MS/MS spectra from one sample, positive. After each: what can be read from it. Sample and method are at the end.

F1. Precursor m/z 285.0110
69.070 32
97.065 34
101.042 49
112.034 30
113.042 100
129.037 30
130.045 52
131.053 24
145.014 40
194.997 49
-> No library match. No confident formula. By mass alone: 69.070 C5H9+. Eluted at 9.0 min.

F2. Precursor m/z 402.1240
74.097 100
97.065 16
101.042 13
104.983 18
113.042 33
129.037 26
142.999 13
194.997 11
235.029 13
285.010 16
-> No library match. No confident formula. By mass alone: 97.065 C6H9O+, 74.097 C4H12N+. Eluted at 9.0 min.

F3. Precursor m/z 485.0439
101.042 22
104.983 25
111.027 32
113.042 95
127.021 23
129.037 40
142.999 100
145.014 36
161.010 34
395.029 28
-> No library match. Tentative formulas, best first: C17H17N4O9S2+ 0.09. Eluted at 9.0 min.

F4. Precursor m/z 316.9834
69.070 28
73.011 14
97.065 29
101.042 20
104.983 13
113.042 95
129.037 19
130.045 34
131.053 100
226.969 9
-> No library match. Tentative formulas, best first: C10H15KO3PS2+ 0.17. By mass alone: 97.065 C6H9O+, 69.070 C5H9+. Eluted at 9.0 min.

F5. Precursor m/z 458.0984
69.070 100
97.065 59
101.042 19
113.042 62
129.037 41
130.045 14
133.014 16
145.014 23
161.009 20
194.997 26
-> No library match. No confident formula. By mass alone: 97.065 C6H9O+, 69.070 C5H9+. Eluted at 9.0 min.

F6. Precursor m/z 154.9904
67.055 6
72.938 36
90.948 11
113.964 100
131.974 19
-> Reads as inorganic or metal-containing ion. (p = 0.80). Eluted at 9.0 min.

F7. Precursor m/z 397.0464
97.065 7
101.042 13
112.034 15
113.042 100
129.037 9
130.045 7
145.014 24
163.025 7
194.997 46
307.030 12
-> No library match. No confident formula. By mass alone: 97.065 C6H9O+. Eluted at 9.1 min.

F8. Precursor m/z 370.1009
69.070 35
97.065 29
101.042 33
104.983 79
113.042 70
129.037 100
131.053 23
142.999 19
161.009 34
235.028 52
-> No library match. No confident formula. By mass alone: 97.065 C6H9O+, 69.070 C5H9+. Eluted at 9.1 min.

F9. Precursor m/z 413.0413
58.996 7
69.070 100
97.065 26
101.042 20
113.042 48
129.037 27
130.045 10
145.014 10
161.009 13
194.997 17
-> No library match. No confident formula. By mass alone: 97.065 C6H9O+, 69.070 C5H9+. Eluted at 9.1 min.

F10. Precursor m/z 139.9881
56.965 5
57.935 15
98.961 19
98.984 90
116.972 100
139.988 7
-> Reads as inorganic or metal-containing ion. (p = 0.80). Eluted at 9.1 min.

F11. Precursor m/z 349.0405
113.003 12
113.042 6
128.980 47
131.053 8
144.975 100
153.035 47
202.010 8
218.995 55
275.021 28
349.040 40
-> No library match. Tentative formulas, best first: C12H14N4NaO3S2+ 0.16. Eluted at 9.1 min.

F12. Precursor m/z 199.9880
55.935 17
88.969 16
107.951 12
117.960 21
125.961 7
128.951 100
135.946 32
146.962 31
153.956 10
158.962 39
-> Reads as inorganic or metal-containing ion. (p = 0.80). Eluted at 9.1 min.

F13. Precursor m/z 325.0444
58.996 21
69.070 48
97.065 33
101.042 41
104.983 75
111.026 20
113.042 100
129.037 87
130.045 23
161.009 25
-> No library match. No confident formula. By mass alone: 97.065 C6H9O+, 69.070 C5H9+. Eluted at 9.1 min.

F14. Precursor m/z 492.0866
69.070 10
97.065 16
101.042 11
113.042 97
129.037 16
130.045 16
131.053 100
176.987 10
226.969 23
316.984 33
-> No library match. No confident formula. By mass alone: 97.065 C6H9O+, 69.070 C5H9+. Eluted at 9.1 min.

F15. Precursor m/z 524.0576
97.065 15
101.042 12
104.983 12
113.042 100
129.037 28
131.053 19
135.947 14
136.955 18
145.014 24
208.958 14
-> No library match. No confident formula. By mass alone: 97.065 C6H9O+. Eluted at 9.1 min.

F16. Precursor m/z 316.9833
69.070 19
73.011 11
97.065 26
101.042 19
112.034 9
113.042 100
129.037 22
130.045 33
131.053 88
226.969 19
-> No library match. Tentative formulas, best first: C10H15KO3PS2+ 0.13. By mass alone: 97.065 C6H9O+, 69.070 C5H9+. Eluted at 9.1 min.

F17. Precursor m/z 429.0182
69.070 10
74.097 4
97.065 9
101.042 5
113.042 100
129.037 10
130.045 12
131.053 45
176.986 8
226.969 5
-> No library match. Tentative formulas, best first: C14H13N4O8S2+ 0.18. By mass alone: 97.065 C6H9O+, 69.070 C5H9+. Eluted at 9.1 min.

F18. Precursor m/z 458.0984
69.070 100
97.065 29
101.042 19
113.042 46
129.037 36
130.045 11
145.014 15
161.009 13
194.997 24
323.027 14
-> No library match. No confident formula. By mass alone: 97.065 C6H9O+, 69.070 C5H9+. Eluted at 9.1 min.

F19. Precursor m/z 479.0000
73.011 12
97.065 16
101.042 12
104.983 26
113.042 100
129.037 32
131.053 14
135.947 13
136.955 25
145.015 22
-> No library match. No confident formula. By mass alone: 97.065 C6H9O+. Eluted at 9.1 min.

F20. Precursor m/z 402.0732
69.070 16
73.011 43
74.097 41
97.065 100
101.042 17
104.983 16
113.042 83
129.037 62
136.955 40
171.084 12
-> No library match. Tentative formulas, best first: C22H16N3OS2+ 0.45. By mass alone: 97.065 C6H9O+, 74.097 C4H12N+, 69.070 C5H9+. Eluted at 9.1 min.

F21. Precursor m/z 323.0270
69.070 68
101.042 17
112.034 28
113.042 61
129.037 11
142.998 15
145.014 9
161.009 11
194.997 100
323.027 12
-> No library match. Tentative formulas, best first: C12H11N4O3S2+ 0.77. The first would be C12H10N4O3S2 as [M+H]+. By mass alone: 69.070 C5H9+. Eluted at 9.1 min.

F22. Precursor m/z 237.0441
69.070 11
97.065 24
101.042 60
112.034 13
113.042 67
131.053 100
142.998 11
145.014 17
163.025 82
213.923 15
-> Best ion formula, uncertain: C9H17OS3+. (p = 0.68). Eluted at 9.1 min.
Peaks: 163.025 C6H11OS2+ (loss of C3H6S) | 145.014 C6H9S2+ (loss of C3H8OS) | 142.998 C6H7S2+ (loss of C3H10OS) | 131.053 C6H11OS+ (loss of C3H6S2) | 113.042 C6H9S+ (loss of C3H8OS2) | 101.042 C5H9S+ (loss of C4H8OS2) | 97.065 C6H9O+ (loss of C3H8S3) | 69.070 C5H9+ (loss of C4H8OS3)

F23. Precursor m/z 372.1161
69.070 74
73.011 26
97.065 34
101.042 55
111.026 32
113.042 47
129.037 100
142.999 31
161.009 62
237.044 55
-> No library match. No confident formula. By mass alone: 97.065 C6H9O+, 69.070 C5H9+. Eluted at 9.1 min.

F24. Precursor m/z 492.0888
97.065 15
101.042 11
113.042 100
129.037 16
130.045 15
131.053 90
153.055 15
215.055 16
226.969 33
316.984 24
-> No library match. No confident formula. By mass alone: 153.055 C8H9O3+, 97.065 C6H9O+. Eluted at 9.2 min.

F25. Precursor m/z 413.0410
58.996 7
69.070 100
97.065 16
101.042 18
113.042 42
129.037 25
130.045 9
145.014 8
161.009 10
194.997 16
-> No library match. No confident formula. By mass alone: 97.065 C6H9O+, 69.070 C5H9+. Eluted at 9.2 min.

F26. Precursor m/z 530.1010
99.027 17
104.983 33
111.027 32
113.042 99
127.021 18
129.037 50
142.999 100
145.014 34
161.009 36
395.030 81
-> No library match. Tentative formulas, best first: C18H28NO13S2+ 0.82. Under C18H28NO13S2+: peaks explained: 395.030 C10H19O12S2+, 129.037 C6H9OS+, 127.021 C6H7OS+, 113.042 C6H9S+, 111.027 C6H7S+, 99.027 C5H7S+. Eluted at 9.2 min.

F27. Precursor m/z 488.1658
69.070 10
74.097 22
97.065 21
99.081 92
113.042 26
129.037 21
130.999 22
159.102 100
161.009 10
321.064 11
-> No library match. No confident formula. By mass alone: 159.102 C8H15O3+, 99.081 C6H11O+, 97.065 C6H9O+, 74.097 C4H12N+, 69.070 C5H9+. Eluted at 9.2 min.

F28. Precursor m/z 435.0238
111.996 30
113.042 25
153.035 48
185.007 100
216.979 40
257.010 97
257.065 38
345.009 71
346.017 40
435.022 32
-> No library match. No confident formula. Eluted at 9.2 min.

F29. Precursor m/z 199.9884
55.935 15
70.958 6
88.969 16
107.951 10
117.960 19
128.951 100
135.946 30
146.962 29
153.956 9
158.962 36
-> Reads as inorganic or metal-containing ion. (p = 0.80). Eluted at 9.2 min.

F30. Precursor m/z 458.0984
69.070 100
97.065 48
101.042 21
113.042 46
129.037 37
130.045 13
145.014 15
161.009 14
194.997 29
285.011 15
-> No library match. No confident formula. By mass alone: 97.065 C6H9O+, 69.070 C5H9+. Eluted at 9.2 min.

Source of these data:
MS platform: Q Exactive
Study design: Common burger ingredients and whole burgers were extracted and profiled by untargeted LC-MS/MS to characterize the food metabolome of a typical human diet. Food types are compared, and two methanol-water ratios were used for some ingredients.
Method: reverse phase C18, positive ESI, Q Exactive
Material: Onions
Extract: methanol-water 4:1
Title: Burger ingredients common human diet
